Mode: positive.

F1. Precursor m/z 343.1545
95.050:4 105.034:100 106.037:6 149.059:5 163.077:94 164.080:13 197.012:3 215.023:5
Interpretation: Tentatively Di(propylene glycol) dibenzoate, CC(COCC(C)OC(=O)c1ccccc1)OC(=O)c1ccccc1 (C20H22O5, [M+H]+). Likely class: Benzene and substituted derivatives. (p = 0.60). Retention 462 s.
Chance of each structure for C20H22O5 [M+H]+: Di(propylene glycol) dibenzoate, CC(COCC(C)OC(=O)c1ccccc1)OC(=O)c1ccccc1: 0.60; 2-(2-benzoyloxypropoxy)propyl benzoate, CC(COC(=O)c1ccccc1)OCC(C)OC(=O)c1ccccc1: 0.11; 3-(3-benzoyloxypropoxy)propyl benzoate, O=C(OCCCOCCCOC(=O)c1ccccc1)c1ccccc1: 0.10; 2-(1-benzoyloxypropan-2-yloxy)propyl benzoate, CC(COC(=O)c1ccccc1)OC(C)COC(=O)c1ccccc1: 0.09; something else: 0.10
Peak assignments: 163.077: C10H11O2+; 149.059: C9H9O2+; 105.034: C7H5O+

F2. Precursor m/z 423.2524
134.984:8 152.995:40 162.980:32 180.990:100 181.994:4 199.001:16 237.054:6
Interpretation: Tentatively dibutyl 2-dibutoxyphosphorylbutanedioate, CCCCOC(=O)CC(C(=O)OCCCC)P(=O)(OCCCC)OCCCC (C20H39O7P, [M+H]+). A better scan would help confirm this. (p = 0.58). Retention 449 s.
Chance of each structure for C20H39O7P [M+H]+: dibutyl 2-dibutoxyphosphorylbutanedioate, CCCCOC(=O)CC(C(=O)OCCCC)P(=O)(OCCCC)OCCCC: 0.58; something else: 0.42
Peak assignments: 237.054: C8H14O6P+; 180.990: C4H6O6P+; 162.980: C4H4O5P+; 152.995: C3H6O5P+; 134.984: C3H4O4P+

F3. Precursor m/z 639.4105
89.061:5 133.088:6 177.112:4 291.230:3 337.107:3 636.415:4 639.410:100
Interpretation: Ion formula probably C33H60NaO10+. A better scan would help confirm this. Retention 430 s.

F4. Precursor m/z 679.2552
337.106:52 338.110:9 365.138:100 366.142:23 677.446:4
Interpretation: Ranked ion formulas (unconfirmed): C40H39O10+ 0.14. Retention 439 s.

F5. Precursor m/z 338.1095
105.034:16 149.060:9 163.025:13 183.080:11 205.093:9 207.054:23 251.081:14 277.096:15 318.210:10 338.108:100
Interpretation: Ion formula probably C18H18NaO5+. The selected precursor is its M+1 isotope peak. Retention 454 s.

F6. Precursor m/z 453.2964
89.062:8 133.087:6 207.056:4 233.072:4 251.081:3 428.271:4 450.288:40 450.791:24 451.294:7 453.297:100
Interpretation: Ion formula probably C27H42NaO4+. Another ion of the same compound would help confirm this. Retention 443 s.

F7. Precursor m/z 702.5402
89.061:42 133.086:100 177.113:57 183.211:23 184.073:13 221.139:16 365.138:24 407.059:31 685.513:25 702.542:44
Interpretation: Ion formula probably C35H76NO12+. (p = 0.63). Retention 447 s.
Chance of each structure for C35H72O12 [M+NH4]+: CCCCCCCCCCCCCOCCOCCOCCOCCOCCOCCOCCOCCOCCOCCOCCO: 0.34; CC(C)CCCCCCCCCCOCCOCCOCCOCCOCCOCCOCCOCCOCCOCCOCCO: 0.04; something else: 0.62
Peak assignments: 702.542: C35H76NO12+ (precursor); 685.513: C35H73O12+ (NH3 lost); 221.139: C10H21O5+; 183.211: C13H27+; 177.113: C8H17O4+; 133.086: C6H13O3+; 89.061: C4H9O2+

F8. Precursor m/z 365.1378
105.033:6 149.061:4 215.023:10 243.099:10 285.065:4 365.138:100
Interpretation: Likely formula C20H22O5 ([M+Na]+, ion C20H22NaO5+). Likely class: Benzene and substituted derivatives. A better scan would help confirm this. (p = 0.79). Retention 423 s.
Chance of each structure for C20H22O5 [M+Na]+: Di(propylene glycol) dibenzoate, CC(COCC(C)OC(=O)c1ccccc1)OC(=O)c1ccccc1: 0.20; 2-(2-benzoyloxypropoxy)propyl benzoate, CC(COC(=O)c1ccccc1)OCC(C)OC(=O)c1ccccc1: 0.11; 3-(3-benzoyloxypropoxy)propyl benzoate, O=C(OCCCOCCCOC(=O)c1ccccc1)c1ccccc1: 0.08; something else: 0.61
Peak assignments: 365.138: C20H22NaO5+ (precursor); 149.061: C9H9O2+

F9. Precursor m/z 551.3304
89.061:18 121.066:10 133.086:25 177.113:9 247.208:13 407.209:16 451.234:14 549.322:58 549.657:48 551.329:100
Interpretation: Low-mass fragments fit 89.061 C4H9O2+. Possible markers: 89.061 (polyethylene glycol unit). Retention 416 s.

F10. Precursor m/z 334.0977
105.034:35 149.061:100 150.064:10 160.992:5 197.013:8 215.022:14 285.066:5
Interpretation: Not annotated. Retention 461 s.

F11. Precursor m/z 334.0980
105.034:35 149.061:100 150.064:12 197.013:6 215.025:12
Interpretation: No annotation. Retention 427 s.

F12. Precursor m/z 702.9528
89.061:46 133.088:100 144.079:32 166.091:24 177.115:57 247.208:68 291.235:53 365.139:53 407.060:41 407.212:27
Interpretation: Low-mass fragments fit 89.061 C4H9O2+. Possible markers: 89.061 (polyethylene glycol unit). Retention 418 s.

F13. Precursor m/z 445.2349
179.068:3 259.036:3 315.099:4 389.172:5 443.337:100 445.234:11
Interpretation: Ion formula probably C20H39NaO7P+. Some main peaks are unassigned, so the spectrum may be mixed. Retention 450 s.

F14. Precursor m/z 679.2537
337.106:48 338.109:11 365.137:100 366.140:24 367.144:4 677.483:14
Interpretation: Ranked ion formulas (unconfirmed): C40H39O10+ 0.13. Retention 469 s.

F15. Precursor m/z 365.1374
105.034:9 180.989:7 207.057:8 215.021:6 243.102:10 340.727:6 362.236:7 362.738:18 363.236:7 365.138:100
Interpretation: Ion formula probably C20H22NaO5+. A better scan would help confirm this. Retention 452 s.

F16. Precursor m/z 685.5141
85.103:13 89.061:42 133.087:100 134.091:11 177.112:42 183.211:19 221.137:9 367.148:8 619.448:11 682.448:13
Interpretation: Likely formula C35H72O12 ([M+H]+, ion C35H73O12+). Likely class: Organooxygen compounds. (p = 0.86). Retention 448 s.
Chance of each structure for C35H72O12 [M+H]+: CCCCCCCCCCCCCOCCOCCOCCOCCOCCOCCOCCOCCOCCOCCOCCO: 0.42; CC(C)CCCCCCCCCCOCCOCCOCCOCCOCCOCCOCCOCCOCCOCCOCCO: 0.05; something else: 0.53
Peak assignments: 619.448: C33H63O10+ (C2H10O2 lost); 221.137: C10H21O5+; 183.211: C13H27+; 177.112: C8H17O4+; 133.087: C6H13O3+; 89.061: C4H9O2+; 85.103: C6H13+

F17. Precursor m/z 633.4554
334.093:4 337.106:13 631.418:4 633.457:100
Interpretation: Ion formula C32H66NaO10+; adduct and structure open. Another ion of the same compound would help confirm this. Retention 478 s.

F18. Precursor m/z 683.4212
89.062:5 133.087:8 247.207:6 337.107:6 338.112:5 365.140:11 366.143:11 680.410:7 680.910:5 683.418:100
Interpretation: Low-mass fragments fit 89.062 C4H9O2+. Possible markers: 89.062 (polyethylene glycol unit). Retention 419 s.

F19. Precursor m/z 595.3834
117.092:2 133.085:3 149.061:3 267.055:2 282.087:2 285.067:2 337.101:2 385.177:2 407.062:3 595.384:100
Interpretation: Ion formula probably C31H56NaO9+. A better scan would help confirm this. Retention 429 s.

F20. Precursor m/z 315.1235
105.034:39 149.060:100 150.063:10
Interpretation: Likely Diethylene glycol dibenzoate, O=C(OCCOCCOC(=O)c1ccccc1)c1ccccc1 or a close isomer (C18H18O5, [M+H]+). (p = 0.89). Retention 489 s.
Chance of each structure for C18H18O5 [M+H]+: Diethylene glycol dibenzoate, O=C(OCCOCCOC(=O)c1ccccc1)c1ccccc1: 0.42; something else: 0.58
Peak assignments: 149.060: C9H9O2+; 105.034: C7H5O+

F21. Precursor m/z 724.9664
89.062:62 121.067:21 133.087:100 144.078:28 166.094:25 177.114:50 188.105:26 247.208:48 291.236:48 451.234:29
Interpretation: No confident match or formula. Retention 418 s.

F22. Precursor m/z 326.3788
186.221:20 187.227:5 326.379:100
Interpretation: Didecyl-dimethylammonium, CCCCCCCCCC[N+](C)(C)CCCCCCCCCC or a close isomer (C22H48N, [M]+). Likely class: Organonitrogen compounds. (p = 0.96). Retention 473 s.
Chance of each structure for C22H48N [M]+: Didecyl-dimethylammonium, CCCCCCCCCC[N+](C)(C)CCCCCCCCCC: 0.96; something else: 0.04
Peak assignments: 326.379: C22H48N+ (precursor); 186.221: C12H28N+

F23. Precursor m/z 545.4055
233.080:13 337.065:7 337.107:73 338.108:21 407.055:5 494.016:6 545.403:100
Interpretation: Ion formula probably C28H58NaO8+. Another ion of the same compound would help confirm this. Retention 475 s.

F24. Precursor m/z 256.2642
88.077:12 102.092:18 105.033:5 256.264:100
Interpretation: Likely formula C16H33NO ([M+H]+, ion C16H34NO+). A better scan would help confirm this. (p = 0.90). Retention 468 s.
Chance of each structure for C16H33NO [M+H]+: Palmitamide, CCCCCCCCCCCCCCCC(N)=O: 0.29; something else: 0.71
Peak assignments: 256.264: C16H34NO+ (precursor); 102.092: C5H12NO+; 88.077: C4H10NO+

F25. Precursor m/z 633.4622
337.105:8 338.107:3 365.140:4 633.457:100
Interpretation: Ion formula probably C32H66NaO10+. Another ion of the same compound would help confirm this. Retention 476 s.

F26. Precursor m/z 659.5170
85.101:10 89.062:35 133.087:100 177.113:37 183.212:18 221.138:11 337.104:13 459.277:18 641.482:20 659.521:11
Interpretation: Low-mass fragments fit 85.101 C6H13+. Retention 456 s.

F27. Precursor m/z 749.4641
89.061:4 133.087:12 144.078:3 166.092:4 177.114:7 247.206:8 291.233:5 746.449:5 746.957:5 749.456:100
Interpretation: Low-mass fragments fit 89.061 C4H9O2+. Possible markers: 89.061 (polyethylene glycol unit). Retention 417 s.

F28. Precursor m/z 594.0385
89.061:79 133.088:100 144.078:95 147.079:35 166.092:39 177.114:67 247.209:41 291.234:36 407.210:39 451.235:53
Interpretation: Low-mass fragments fit 89.061 C4H9O2+. Possible markers: 89.061 (polyethylene glycol unit). Retention 415 s.

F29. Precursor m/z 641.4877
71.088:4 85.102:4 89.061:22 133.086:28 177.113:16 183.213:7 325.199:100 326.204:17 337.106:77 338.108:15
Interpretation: Likely formula C33H68O11 ([M+H]+, ion C33H69O11+). Likely class: Organooxygen compounds. A better scan would help confirm this. (p = 0.86). Retention 447 s.
Chance of each structure for C33H68O11 [M+H]+: C13-Alcohol-10-ethoxylate, CCCCCCCCCCCCCOCCOCCOCCOCCOCCOCCOCCOCCOCCOCCO: 0.27; something else: 0.73
Peak assignments: 325.199: C18H29O5+; 177.113: C8H17O4+; 133.086: C6H13O3+; 89.061: C4H9O2+; 85.102: C6H13+

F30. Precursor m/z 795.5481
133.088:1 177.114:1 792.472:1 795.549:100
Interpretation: Ion formula probably C39H80NaO14+. Another ion of the same compound would help confirm this. Retention 436 s.

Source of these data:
Species: Homo sapiens
Instrument: maXis
Preparation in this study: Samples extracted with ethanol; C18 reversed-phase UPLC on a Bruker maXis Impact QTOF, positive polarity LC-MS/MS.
Material: feces
Clinical group: healthy late preterm infant
Method: C18 RP-UPLC maXis Impact positive mode
